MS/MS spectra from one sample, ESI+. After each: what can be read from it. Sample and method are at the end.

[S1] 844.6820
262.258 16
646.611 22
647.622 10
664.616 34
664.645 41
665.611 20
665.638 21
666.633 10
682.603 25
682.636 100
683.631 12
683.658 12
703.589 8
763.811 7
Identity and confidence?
Ion C48H94NO10+, likely [M+H]+ of C48H93NO10; structure open. Class: Sphingolipids. It comes off at 5.6 min. Energy setting: 20.
Peak formulas, by exact mass: 646.611 = C42H80NO3+; 664.645 = C46H82NO+; 665.611 = C42H81O5+; 665.638 = C43H85O4+; 682.603 = C41H80NO6+; 682.636 = C42H84NO5+; 683.631 = C46H83O3+; 683.658 = C43H87O5+

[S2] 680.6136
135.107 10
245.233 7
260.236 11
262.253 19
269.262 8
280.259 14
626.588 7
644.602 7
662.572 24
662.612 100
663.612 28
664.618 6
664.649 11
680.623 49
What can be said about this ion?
Ion formula probably C42H82NO5+. It comes off at 5.6 min. Energy setting: 20.
Peak formulas, by exact mass: 260.236 = C18H30N+; 262.253 = C18H32N+; 626.588 = C42H76NO2+ (3 H2O lost); 644.602 = C42H78NO3+ (2 H2O lost); 662.612 = C42H80NO4+ (H2O lost); 680.623 = precursor

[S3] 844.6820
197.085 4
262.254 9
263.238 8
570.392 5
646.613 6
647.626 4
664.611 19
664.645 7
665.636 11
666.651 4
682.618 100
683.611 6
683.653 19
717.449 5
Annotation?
Ion C48H94NO10+, likely [M+H]+ of C48H93NO10; structure open. Class: Sphingolipids. It comes off at 5.6 min. Energy setting: 20.
Peak formulas, by exact mass: 262.254 = C18H32N+; 263.238 = C18H31O+; 646.613 = C42H80NO3+; 664.645 = C46H82NO+; 682.618 = C45H80NO3+; 683.653 = C43H87O5+

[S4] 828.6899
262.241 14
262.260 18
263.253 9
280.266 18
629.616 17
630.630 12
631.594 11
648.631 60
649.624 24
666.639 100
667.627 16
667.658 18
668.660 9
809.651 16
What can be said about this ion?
Probably HexCer 42:1;O3, C48H93NO9, as [M+H]+. It comes off at 5.6 min. Energy setting: 20.
Peak formulas, by exact mass: 280.266 = C18H34NO+; 648.631 = C42H82NO3+; 649.624 = C46H81O+; 666.639 = C42H84NO4+; 667.627 = C42H83O5+; 667.658 = C43H87O4+; 668.660 = C42H86NO4+

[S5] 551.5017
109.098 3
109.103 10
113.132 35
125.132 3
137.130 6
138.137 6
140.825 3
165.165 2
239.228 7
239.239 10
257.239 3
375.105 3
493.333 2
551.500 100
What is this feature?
Ion formula probably C35H67O4+. A better scan would help confirm this. It comes off at 5.6 min. Energy setting: 20.
Peak formulas, by exact mass: 113.132 = C8H17+; 125.132 = C9H17+; 165.165 = C12H21+; 239.239 = C16H31O+; 551.500 = precursor

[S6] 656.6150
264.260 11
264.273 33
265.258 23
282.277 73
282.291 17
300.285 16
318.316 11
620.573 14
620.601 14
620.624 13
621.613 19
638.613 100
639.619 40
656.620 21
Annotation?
Ion C40H82NO5+, likely [M+H]+ of C40H81NO5; structure open. Class: Sphingolipids. It comes off at 5.6 min. Energy setting: 20.
Peak formulas, by exact mass: 282.277 = C18H36NO+; 318.316 = C22H40N+; 620.601 = C40H78NO3+ (2 H2O lost); 638.613 = C40H80NO4+ (H2O lost); 656.620 = precursor

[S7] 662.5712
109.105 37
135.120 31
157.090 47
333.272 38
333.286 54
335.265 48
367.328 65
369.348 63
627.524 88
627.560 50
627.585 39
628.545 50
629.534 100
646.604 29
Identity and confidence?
Ion formula probably C41H76NO5+. It comes off at 5.6 min. Energy setting: 20.

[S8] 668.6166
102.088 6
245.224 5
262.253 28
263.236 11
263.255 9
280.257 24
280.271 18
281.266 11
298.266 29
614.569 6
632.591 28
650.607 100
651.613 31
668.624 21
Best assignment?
Tentatively the lipid Cer 41:1;O4 (C41H81NO5, [M+H]+). It comes off at 5.6 min. Energy setting: 20.
Peak formulas, by exact mass: 262.253 = C18H32N+; 263.236 = C18H31O+; 614.569 = C37H76NO5+ (C4H6 lost); 650.607 = C41H80NO4+ (H2O lost); 668.624 = precursor

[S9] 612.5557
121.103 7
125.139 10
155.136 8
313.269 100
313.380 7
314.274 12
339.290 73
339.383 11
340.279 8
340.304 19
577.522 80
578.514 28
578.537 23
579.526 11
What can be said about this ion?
Composition C37H74NO5+; not identified further. Class: Glycerolipids. A better scan would help confirm this. It comes off at 5.6 min. Energy setting: 20.
Peak formulas, by exact mass: 339.290 = C21H39O3+; 577.522 = C37H69O4+ (H2O + NH3 lost); 578.514 = C36H68NO4+ (CH6O lost)

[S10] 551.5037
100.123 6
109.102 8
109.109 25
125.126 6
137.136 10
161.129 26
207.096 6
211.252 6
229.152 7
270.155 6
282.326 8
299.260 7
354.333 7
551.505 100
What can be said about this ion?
Ion formula probably C35H67O4+. A better scan would help confirm this. It comes off at 5.6 min. Energy setting: 20.

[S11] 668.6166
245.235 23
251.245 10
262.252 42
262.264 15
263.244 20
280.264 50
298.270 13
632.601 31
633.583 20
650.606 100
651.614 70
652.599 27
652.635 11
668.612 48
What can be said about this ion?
Ion C41H82NO5+, likely [M+H]+ of C41H81NO5; structure open. Class: Sphingolipids. It comes off at 5.6 min. Energy setting: 20.
Peak formulas, by exact mass: 262.252 = C18H32N+; 280.264 = C18H34NO+; 632.601 = C41H78NO3+ (2 H2O lost); 633.583 = C41H77O4+ (H2O + NH3 lost); 650.606 = C41H80NO4+ (H2O lost); 668.612 = precursor

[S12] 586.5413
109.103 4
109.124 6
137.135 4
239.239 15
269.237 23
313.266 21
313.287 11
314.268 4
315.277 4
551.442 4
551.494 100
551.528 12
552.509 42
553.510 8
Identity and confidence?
Composition C35H72NO5+; not identified further. It comes off at 5.6 min. Energy setting: 20.

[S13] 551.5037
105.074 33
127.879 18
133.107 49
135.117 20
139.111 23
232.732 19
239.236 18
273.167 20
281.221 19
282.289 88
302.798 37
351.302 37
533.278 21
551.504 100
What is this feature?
Ion formula probably C35H67O4+. A better scan would help confirm this. It comes off at 5.6 min. Energy setting: 20.

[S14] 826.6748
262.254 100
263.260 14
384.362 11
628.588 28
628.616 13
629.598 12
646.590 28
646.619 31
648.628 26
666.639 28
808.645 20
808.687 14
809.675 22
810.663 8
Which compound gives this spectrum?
Probably HexCer 42:2;O3, C48H91NO9, as [M+H]+. It comes off at 5.6 min. Energy setting: 20.
Peak formulas, by exact mass: 262.254 = C18H32N+; 384.362 = C27H46N+; 628.588 = C38H78NO5+; 629.598 = C46H77+; 646.590 = C45H76NO+; 646.619 = C42H80NO3+; 648.628 = C42H82NO3+; 666.639 = C42H84NO4+

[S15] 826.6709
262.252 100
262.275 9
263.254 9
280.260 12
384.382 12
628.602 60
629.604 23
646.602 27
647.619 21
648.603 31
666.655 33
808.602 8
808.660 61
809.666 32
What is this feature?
Tentatively the lipid HexCer 42:2;O3 (C48H91NO9, [M+H]+). It comes off at 5.6 min. Energy setting: 20.
Peak formulas, by exact mass: 262.252 = C18H32N+; 384.382 = C24H50NO2+; 628.602 = C42H78NO2+; 646.602 = C38H80NO6+; 648.603 = C45H78NO+; 666.655 = C46H84NO+; 808.660 = C48H90NO8+ (H2O lost)

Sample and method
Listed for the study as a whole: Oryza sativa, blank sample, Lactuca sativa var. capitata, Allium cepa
Acquired on: Waters Xevo G2 Q-Tof
Sample: organism: Cucurbita pepo var. melopepo; tissue: fruit storage parenchyma(fruit flesh)
Title: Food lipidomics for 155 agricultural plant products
